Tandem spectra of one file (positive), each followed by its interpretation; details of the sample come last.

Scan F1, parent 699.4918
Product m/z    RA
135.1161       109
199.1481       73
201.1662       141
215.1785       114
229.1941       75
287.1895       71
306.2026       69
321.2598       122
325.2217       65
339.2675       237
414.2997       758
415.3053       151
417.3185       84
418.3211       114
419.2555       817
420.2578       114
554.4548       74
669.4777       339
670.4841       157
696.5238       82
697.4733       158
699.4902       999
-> Unassigned. Elutes at 10.1 min.

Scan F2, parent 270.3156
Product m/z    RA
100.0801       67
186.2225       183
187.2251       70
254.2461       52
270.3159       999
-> Ion formula C18H40N+; adduct and structure open. Elutes at 10.1 min.

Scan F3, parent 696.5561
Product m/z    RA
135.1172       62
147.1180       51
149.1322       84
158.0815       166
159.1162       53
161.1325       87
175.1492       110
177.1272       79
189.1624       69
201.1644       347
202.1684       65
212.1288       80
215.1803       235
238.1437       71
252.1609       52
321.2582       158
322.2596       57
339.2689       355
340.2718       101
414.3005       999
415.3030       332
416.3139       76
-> Tentative composition C44H74NO5+. Elutes at 10.1 min.
Annotated peaks: 135.1172 C10H15+ | 147.1180 C11H15+ | 149.1322 C11H17+ | 158.0815 C7H12NO3+ | 159.1162 C12H15+ | 161.1325 C12H17+ | 175.1492 C13H19+ | 177.1272 C12H17O+ | 201.1644 C15H21+ | 212.1288 C11H18NO3+ | 215.1803 C16H23+ | 238.1437 C13H20NO3+ | 321.2582 C24H33+ | 339.2689 C24H35O+ | 414.3005 C26H40NO3+

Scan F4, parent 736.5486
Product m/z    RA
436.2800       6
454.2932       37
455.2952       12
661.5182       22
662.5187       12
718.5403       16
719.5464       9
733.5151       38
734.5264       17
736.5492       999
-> Likely formula C44H75NO6 ([M+Na]+, ion C44H75NNaO6+). Likely class: Steroids and steroid derivatives. Elutes at 10.2 min.
Annotated peaks: 454.2932 C26H41NNaO4+ | 661.5182 C42H70NaO4+ (loss of C2H5NO2) | 718.5403 C44H73NNaO5+ (loss of H2O) | 719.5464 C44H74NNaO5+• | 736.5492 C44H75NNaO6+ (precursor)
Ranked candidates for C44H75NO6 [M+Na]+: CCCCCCCCC=CCCCCCCCC(=O)OC1CCC2(C)C(CCC3C2CC(O)C2(C)C(C(C)CCC(=O)NCC(=O)O)CCC32)C1 (in silico) (0.07) | CCCCCCCCC=CCCCCCCCC(=O)OC1CCC2(C)C(C1)CC(O)C1C2CCC2(C)C(C(C)CCC(=O)NCC(=O)O)CCC12 (in silico) (0.05) | CCCCCCCCC=CCCCCCCCC(=O)OC1CC2CC(O)CCC2(C)C2CCC3(C)C(C(C)CCC(=O)NCC(=O)O)CCC3C12 (in silico) (0.03) | not listed (0.85)

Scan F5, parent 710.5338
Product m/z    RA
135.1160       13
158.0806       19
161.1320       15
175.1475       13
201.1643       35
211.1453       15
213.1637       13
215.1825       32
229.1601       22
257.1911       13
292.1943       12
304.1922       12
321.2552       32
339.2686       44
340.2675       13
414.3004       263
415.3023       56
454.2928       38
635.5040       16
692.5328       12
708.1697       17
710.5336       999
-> Likely formula C42H73NO6 ([M+Na]+, ion C42H73NNaO6+). This ion alone may not settle the call. Elutes at 10.2 min.
Annotated peaks: 158.0806 C7H12NO3+ | 161.1320 C12H17+ | 175.1475 C13H19+ | 201.1643 C15H21+ | 213.1637 C16H21+ | 257.1911 C18H25O+ | 304.1922 C18H26NO3+ | 339.2686 C24H35O+ | 414.3004 C26H40NO3+ | 454.2928 C26H41NNaO4+ | 710.5336 C42H73NNaO6+ (precursor)

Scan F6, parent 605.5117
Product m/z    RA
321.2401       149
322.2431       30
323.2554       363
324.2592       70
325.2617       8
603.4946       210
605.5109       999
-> Likely formula C36H70O5 ([M+Na]+, ion C36H70NaO5+). This ion alone may not settle the call. Elutes at 10.2 min.
Annotated peaks: 321.2401 C18H34NaO3+ | 323.2554 C18H36NaO3+ | 605.5109 C36H70NaO5+ (precursor)

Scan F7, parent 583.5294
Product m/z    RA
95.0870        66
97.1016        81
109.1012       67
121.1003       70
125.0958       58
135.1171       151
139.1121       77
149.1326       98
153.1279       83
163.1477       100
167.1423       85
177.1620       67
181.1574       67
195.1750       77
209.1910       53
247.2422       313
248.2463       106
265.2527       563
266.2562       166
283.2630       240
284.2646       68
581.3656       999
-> Ion formula C36H71O5+; adduct and structure open. Elutes at 10.2 min.
Annotated peaks: 97.1016 C7H13+ | 109.1012 C8H13+ | 125.0958 C8H13O+ | 135.1171 C10H15+ | 139.1121 C9H15O+ | 149.1326 C11H17+ | 153.1279 C10H17O+ | 163.1477 C12H19+ | 195.1750 C13H23O+ | 209.1910 C14H25O+ | 247.2422 C18H31+ | 265.2527 C18H33O+ | 283.2630 C18H35O2+

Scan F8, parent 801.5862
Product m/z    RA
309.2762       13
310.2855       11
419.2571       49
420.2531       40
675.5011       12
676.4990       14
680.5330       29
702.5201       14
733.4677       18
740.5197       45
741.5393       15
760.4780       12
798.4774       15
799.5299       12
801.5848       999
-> Tentative composition C46H82NaO9+. This ion alone may not settle the call. Elutes at 10.4 min.

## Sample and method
Organism or sample type: Homo sapiens
MS platform: maXis
Preparation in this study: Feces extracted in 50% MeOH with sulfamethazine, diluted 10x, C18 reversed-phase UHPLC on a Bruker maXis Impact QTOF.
Treatment: with buffer
Method: C18 RP-UHPLC, Bruker maXis Impact
Clinical group: HIV infection with opioid and methamphetamine addiction
Material: feces
Extract: 50% methanol
Study: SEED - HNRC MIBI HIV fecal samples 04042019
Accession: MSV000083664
